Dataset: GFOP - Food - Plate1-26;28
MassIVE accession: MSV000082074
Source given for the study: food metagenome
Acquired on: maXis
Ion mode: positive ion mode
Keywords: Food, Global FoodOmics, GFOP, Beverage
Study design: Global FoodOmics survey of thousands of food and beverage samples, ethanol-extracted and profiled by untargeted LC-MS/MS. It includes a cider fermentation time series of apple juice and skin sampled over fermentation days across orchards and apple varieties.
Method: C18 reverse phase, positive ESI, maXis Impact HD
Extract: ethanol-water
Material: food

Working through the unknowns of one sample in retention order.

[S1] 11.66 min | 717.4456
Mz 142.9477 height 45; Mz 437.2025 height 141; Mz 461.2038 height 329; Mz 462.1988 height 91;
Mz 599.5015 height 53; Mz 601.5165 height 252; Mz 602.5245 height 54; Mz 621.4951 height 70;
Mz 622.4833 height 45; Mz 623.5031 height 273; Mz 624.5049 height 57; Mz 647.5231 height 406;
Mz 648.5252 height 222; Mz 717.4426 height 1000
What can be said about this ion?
Ion formula C39H67NaO8P+; adduct and structure open. This scan alone may not settle the call.

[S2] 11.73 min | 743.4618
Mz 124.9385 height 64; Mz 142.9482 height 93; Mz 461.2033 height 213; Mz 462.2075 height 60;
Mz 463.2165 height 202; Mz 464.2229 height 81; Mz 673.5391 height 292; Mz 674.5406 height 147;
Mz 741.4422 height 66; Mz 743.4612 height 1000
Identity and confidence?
Ion formula C41H69NaO8P+; adduct and structure open. This scan alone may not settle the call.

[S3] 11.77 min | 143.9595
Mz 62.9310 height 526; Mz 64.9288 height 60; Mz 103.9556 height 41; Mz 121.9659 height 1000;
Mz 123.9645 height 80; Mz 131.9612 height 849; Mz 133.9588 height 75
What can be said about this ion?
Likely inorganic or metal-containing ion.

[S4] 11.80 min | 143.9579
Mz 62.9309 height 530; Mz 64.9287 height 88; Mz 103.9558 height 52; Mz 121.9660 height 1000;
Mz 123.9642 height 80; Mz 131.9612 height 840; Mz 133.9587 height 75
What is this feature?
Likely inorganic or metal-containing ion.

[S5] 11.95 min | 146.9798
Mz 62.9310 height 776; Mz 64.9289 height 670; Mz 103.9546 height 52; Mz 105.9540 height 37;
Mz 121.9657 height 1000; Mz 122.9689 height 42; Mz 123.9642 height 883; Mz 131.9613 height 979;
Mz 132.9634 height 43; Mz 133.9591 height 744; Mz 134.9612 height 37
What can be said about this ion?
Likely inorganic or metal-containing ion.

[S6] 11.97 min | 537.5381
Mz 281.2947 height 190 assignment C18H37N2+; Mz 282.2791 height 1000 assignment C18H36NO+; Mz 283.2829 height 205; Mz 299.3062 height 223 assignment C18H39N2O+;
Mz 300.3128 height 53; Mz 537.5358 height 68 assignment C34H69N2O2+ precursor
Annotation?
Likely N-[2-(hexadecanoylamino)ethyl]hexadecanamide, CCCCCCCCCCCCCCCC(=O)NCCNC(=O)CCCCCCCCCCCCCCC or a close isomer (C34H68N2O2, [M+H]+).
Chance of each structure for C34H68N2O2 [M+H]+: N-[2-(hexadecanoylamino)ethyl]hexadecanamide, CCCCCCCCCCCCCCCC(=O)NCCNC(=O)CCCCCCCCCCCCCCC: 0.72 | other: 0.28

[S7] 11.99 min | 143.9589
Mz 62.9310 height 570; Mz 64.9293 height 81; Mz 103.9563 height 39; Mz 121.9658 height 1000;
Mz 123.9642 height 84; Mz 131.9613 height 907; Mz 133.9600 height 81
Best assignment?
Likely inorganic or metal-containing ion.

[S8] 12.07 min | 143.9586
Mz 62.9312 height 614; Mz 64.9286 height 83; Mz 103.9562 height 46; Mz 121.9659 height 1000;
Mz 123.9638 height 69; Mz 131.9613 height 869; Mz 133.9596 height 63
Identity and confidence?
Likely inorganic or metal-containing ion.

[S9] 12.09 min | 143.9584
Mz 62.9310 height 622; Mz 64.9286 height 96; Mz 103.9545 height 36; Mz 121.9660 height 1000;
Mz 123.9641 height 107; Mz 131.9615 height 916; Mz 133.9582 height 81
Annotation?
Likely inorganic or metal-containing ion.

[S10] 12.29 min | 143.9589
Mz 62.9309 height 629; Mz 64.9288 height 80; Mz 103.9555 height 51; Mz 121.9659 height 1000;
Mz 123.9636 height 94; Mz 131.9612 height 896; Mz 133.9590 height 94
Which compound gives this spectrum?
Likely inorganic or metal-containing ion.

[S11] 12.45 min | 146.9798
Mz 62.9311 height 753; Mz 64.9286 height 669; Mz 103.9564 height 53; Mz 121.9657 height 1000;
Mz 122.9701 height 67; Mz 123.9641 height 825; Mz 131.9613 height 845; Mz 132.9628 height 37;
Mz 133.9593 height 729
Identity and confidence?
Likely inorganic or metal-containing ion.

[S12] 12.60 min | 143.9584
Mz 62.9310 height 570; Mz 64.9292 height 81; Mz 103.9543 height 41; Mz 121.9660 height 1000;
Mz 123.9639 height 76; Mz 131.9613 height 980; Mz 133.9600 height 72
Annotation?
Likely inorganic or metal-containing ion.

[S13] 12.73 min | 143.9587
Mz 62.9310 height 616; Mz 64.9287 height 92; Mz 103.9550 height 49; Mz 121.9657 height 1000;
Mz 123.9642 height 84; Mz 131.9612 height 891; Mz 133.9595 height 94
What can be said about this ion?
Likely inorganic or metal-containing ion.

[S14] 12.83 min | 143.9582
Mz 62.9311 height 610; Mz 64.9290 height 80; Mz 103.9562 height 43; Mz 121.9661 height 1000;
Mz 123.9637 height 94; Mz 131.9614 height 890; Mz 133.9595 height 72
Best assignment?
Likely inorganic or metal-containing ion.

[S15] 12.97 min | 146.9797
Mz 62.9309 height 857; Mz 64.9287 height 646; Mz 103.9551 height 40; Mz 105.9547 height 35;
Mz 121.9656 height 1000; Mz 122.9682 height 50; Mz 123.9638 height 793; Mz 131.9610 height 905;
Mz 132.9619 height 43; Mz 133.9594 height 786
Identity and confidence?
Likely inorganic or metal-containing ion.
